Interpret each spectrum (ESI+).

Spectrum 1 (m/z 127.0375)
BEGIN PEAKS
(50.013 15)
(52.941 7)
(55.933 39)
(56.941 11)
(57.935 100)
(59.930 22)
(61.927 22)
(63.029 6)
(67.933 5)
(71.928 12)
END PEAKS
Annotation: Reads as inorganic or metal-containing ion. Estimated probability 0.80. It comes off at 1.0 min.

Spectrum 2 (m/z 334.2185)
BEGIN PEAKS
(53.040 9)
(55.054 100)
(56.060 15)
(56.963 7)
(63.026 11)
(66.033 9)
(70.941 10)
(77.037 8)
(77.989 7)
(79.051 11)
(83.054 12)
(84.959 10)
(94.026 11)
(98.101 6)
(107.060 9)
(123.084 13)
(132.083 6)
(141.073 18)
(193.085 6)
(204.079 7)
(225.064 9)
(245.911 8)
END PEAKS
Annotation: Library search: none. Tentative formulas, best first: C20H32NOS+, score 0.15. Low-mass fragments fit 55.054 C4H7+, 53.040 C4H5+. It comes off at 1.1 min.

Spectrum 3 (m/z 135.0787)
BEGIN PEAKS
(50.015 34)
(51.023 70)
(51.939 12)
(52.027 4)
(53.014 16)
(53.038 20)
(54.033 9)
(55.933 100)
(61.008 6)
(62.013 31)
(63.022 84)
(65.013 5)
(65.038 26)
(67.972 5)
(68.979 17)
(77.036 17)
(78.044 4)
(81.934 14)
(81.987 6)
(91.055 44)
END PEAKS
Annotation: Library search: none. Formula: undetermined. It comes off at 1.3 min.

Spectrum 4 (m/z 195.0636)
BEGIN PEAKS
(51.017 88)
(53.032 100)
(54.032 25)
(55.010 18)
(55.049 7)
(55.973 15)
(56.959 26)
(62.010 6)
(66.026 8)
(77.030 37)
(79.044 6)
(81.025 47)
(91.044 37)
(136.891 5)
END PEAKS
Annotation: Ion formula probably C10H11O4+. A better scan would help confirm this. Much of the strong signal is not assigned to this ion. It comes off at 1.3 min.

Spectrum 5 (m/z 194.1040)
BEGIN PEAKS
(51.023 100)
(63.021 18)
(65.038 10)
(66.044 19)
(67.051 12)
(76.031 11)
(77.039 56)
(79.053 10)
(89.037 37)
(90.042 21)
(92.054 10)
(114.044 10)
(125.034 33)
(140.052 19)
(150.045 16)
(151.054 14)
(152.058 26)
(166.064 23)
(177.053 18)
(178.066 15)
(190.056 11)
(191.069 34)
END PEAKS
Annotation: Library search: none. Formula: undetermined. Mass differences fit C3H6 to 152.058. It comes off at 1.6 min.

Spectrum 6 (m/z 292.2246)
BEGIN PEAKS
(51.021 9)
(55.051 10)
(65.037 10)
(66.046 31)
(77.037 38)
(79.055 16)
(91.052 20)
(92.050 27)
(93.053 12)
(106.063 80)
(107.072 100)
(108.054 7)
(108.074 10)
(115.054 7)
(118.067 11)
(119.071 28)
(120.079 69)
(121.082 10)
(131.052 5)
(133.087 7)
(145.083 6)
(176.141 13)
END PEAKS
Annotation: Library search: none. Tentative formulas, best first: C18H30NO2+, score 0.57. If right, neutral C18H29NO2, [M+H]+. Under C18H30NO2+: main product ions: 176.141 C12H18N+, 120.079 C8H10N+, 115.054 C9H7+, 106.063 C7H8N+, 92.050 C6H6N+, 79.055 C6H7+, 77.037 C6H5+, 65.037 C5H5+, 51.021 C4H3+. It comes off at 1.7 min.

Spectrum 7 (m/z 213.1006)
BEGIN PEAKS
(51.022 100) [C4H3+ (C9H10N2O lost)]
(52.025 15)
(65.038 16) [C5H5+ (C8H8N2O lost)]
(66.038 22)
(66.049 12)
(77.038 89) [C6H5+ (C7H8N2O lost)]
(78.041 12)
(80.049 55) [C5H6N+ (C8H7NO lost)]
(81.055 12)
(89.037 20) [C7H5+ (C6H8N2O lost)]
(90.045 15)
(102.043 20)
(114.047 15)
(115.053 35) [C9H7+ (C4H6N2O lost)]
(116.047 28)
(129.058 13)
(139.054 17) [C11H7+ (C2H6N2O lost)]
(140.055 22)
(150.047 20)
(152.063 11)
(166.062 44)
(168.073 10)
END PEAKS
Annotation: Likely formula C13H12N2O ([M+H]+, ion C13H13N2O+). A better scan would help confirm this. Estimated probability 0.77. It comes off at 1.7 min.
Ranked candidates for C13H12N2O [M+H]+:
- 0.07 (4-phenyldiazenylphenyl)methanol, OCc1ccc(N=Nc2ccccc2)cc1
- 0.07 2-methyl-4-phenyldiazenylphenol, Cc1cc(N=Nc2ccccc2)ccc1O
- 0.86 other

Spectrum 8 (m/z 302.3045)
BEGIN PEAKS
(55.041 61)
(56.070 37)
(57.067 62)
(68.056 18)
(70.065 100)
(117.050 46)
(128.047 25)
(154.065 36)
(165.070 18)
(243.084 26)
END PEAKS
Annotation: Ion formula probably C18H40NO2+. It comes off at 2.3 min.

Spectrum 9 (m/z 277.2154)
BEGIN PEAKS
(51.023 19) [C4H3+]
(53.038 100) [C4H5+]
(55.016 16) [C3H3O+]
(55.054 32) [C4H7+]
(56.056 4)
(65.037 6) [C5H5+]
(67.055 13) [C5H7+]
(77.038 54) [C6H5+]
(78.042 19)
(79.051 14)
(80.058 8)
(81.033 12) [C5H5O+ (C13H24O lost)]
(81.069 9) [C6H9+ (C12H20O2 lost)]
(91.055 22) [C7H7+ (C11H22O2 lost)]
(92.057 6)
(93.068 7) [C7H9+ (C11H20O2 lost)]
(95.050 4)
(96.050 7)
(100.014 4)
(106.063 11)
(115.051 6)
(140.046 8)
END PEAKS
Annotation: Likely formula C18H28O2 ([M+H]+, ion C18H29O2+). Estimated probability 0.89. It comes off at 2.5 min.

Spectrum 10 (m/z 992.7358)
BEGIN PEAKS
(55.053 59) [C4H7+]
(57.033 22) [C3H5O+]
(57.069 32) [C4H9+]
(67.054 100) [C5H7+]
(69.069 42) [C5H9+]
(71.049 22) [C4H7O+]
(71.085 38) [C5H11+]
(79.054 19) [C6H7+]
(81.032 26) [C5H5O+]
(81.069 48) [C6H9+]
(83.047 18)
(83.084 19) [C6H11+]
(85.100 25) [C6H13+]
(91.052 40) [C7H7+]
(93.070 50) [C7H9+]
(95.085 64) [C7H11+]
(99.078 24)
(105.068 19)
(107.086 18) [C8H11+]
(119.083 21)
(121.100 30) [C9H13+]
(165.124 20)
END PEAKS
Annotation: Ion formula probably C57H102NO12+. It comes off at 3.3 min.

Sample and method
Source: Antarctic bacteria
Instrument: Agilent QTOF
Medium: ISP4
Treatment: lipopolysaccharide (LPS)
Title: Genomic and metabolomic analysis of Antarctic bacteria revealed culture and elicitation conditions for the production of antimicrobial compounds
